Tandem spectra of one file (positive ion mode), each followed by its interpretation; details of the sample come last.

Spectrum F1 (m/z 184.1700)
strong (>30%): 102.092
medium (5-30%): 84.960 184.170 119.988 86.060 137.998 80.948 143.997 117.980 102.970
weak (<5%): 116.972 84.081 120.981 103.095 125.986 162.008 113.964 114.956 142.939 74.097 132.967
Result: C11H22NO+; most likely C11H21NO as [M+H]+. No structure assigned. Observed at 0.5 min.
Peak assignments: m/z 86.060 C4H8NO+ loss of C7H14 | m/z 102.092 C5H12NO+ loss of C6H10 | m/z 184.170 precursor

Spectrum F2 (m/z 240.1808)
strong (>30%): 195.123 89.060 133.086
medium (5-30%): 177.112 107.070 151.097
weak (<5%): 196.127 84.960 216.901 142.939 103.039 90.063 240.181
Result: Likely 3,6,9,12-Tetraoxatetradecan-1-ol, CCOCCOCCOCCOCCO (C10H22O5, [M+NH4]+). Likely class: Organooxygen compounds. Observed at 0.4 min.
Peak assignments: m/z 89.060 C4H9O2+ loss of C6H17NO3 | m/z 107.070 C4H11O3+ (piece *OCCOCCO) | m/z 151.097 C6H15O4+ (piece *OCCOCCOCCO) | m/z 177.112 C8H17O4+ loss of C2H9NO | m/z 195.123 C8H19O5+ loss of C2H7N | m/z 240.181 precursor
Candidates for C10H22O5 [M+NH4]+, with the chance of each: 3,6,9,12-Tetraoxatetradecan-1-ol, CCOCCOCCOCCOCCO: 73% | something else: 27%

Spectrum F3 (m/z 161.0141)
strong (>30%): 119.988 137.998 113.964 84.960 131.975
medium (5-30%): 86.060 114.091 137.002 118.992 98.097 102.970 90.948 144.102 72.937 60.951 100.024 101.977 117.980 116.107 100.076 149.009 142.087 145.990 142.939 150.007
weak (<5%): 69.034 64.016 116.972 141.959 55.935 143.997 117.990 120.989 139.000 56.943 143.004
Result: No annotation. Observed at 0.5 min.

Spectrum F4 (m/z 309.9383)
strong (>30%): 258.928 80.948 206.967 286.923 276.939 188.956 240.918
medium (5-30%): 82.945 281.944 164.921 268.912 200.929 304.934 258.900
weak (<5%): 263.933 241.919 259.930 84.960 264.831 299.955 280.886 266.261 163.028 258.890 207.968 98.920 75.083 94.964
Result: Reads as inorganic or metal-containing ion. Observed at 0.4 min.

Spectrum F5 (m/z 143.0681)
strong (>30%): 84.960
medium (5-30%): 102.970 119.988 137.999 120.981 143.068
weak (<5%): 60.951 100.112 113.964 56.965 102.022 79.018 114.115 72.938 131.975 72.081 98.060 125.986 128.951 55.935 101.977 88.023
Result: Ion formula probably C5H12NaO3+. Another ion of the same compound would help confirm this. Much of the strong signal is not assigned to this ion. Observed at 0.5 min.

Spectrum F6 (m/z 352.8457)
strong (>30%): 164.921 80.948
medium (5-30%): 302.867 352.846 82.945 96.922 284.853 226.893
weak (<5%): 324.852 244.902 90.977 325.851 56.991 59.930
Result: Reads as inorganic or metal-containing ion. Observed at 0.4 min.

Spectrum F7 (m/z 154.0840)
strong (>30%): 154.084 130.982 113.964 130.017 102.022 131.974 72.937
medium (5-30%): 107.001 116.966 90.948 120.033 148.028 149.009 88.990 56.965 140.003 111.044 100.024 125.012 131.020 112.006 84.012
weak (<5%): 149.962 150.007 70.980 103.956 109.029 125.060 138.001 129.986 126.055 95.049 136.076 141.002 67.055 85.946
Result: Ion formula C6H13NNaO2+; adduct and structure open. Another ion of the same compound would help confirm this. Much of the strong signal is not assigned to this ion. Observed at 0.5 min.

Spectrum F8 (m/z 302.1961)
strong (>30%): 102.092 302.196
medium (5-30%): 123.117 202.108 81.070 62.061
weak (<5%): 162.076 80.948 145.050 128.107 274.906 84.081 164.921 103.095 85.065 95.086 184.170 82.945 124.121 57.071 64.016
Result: [M+H]+ of C15H27NO5; a weak lead is CC1(C)CC(OC(=O)CCC(=O)O)CC(C)(C)N1CCO or something close to it. Observed at 0.4 min.
Peak assignments: m/z 62.061 C2H8NO+ | m/z 81.070 C6H9+ | m/z 102.092 C5H12NO+ | m/z 123.117 C9H15+ loss of C6H13NO5 | m/z 162.076 C6H12NO4+ loss of C9H16O | m/z 202.108 C9H16NO4+ loss of C6H12O | m/z 302.196 precursor
Candidates for C15H27NO5 [M+H]+, with the chance of each: CC1(C)CC(O)CC(C)(C)N1CCOC(=O)CCC(=O)O: 30% | CC1(C)CC(OC(=O)CCC(=O)O)CC(C)(C)N1CCO: 30% | something else: 40%

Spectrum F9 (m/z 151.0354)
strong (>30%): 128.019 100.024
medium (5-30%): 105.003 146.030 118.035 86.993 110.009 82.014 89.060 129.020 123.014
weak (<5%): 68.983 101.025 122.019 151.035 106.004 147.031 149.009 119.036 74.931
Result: Probably not a sample metabolite as such: magnesium adduct ion, MgC5H7N2O2+. Observed at 0.5 min.

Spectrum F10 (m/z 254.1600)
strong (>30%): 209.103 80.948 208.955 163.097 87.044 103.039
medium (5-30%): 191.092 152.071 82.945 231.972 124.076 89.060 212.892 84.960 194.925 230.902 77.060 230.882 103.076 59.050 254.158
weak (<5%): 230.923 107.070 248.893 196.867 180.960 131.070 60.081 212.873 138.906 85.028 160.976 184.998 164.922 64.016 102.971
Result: Ion formula probably C10H24NO6+. Observed at 0.5 min.
Peak assignments: m/z 59.050 C3H7O+ loss of C7H17NO5 | m/z 77.060 C3H9O2+ loss of C7H15NO4 | m/z 87.044 C4H7O2+ loss of C6H17NO4 | m/z 89.060 C4H9O2+ loss of C6H15NO4 | m/z 103.039 C4H7O3+ loss of C6H17NO3 | m/z 103.076 C5H11O2+ loss of C5H13NO4 | m/z 107.070 C4H11O3+ loss of C6H13NO3 | m/z 152.071 C8H10NO2+ loss of C2H14O4 | m/z 163.097 C7H15O4+ loss of C3H9NO2 | m/z 191.092 C8H15O5+ loss of C2H9NO | m/z 209.103 C8H17O6+ loss of C2H7N | m/z 254.158 precursor

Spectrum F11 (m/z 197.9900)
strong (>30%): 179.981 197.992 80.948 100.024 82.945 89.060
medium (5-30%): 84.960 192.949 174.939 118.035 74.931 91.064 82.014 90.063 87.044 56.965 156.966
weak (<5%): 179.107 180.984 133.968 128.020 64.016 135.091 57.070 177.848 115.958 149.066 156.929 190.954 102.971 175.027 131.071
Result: Not annotated. Observed at 0.4 min.

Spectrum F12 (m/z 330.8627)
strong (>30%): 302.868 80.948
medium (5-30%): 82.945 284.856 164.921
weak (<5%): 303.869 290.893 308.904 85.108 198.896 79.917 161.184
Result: Reads as inorganic or metal-containing ion. Observed at 0.4 min.

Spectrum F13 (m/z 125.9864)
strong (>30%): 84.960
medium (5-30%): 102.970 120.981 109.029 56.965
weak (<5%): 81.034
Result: Probably not a sample metabolite as such: calcium adduct ion, CaC3H4NO2+. Observed at 0.4 min.

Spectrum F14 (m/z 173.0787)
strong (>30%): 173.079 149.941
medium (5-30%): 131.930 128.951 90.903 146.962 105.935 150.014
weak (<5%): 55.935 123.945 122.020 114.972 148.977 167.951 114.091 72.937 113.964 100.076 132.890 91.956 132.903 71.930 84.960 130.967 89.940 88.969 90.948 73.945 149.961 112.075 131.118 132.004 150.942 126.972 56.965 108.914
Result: Ion formula C6H14NaO4+; adduct and structure open. Another ion of the same compound would help confirm this. Observed at 0.5 min.

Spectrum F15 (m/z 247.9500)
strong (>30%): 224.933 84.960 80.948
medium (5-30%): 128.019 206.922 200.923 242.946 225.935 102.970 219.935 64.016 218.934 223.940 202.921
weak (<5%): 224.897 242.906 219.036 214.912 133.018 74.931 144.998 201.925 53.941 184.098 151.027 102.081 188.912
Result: Reads as inorganic or metal-containing ion. Observed at 0.4 min.

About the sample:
Source given for the study: environmental samples
Mass spectrometer: Q Exactive
Preparation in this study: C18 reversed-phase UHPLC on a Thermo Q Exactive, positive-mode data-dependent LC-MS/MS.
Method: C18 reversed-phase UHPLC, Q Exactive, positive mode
Data set: EMP 500 Metabolomics
Accession: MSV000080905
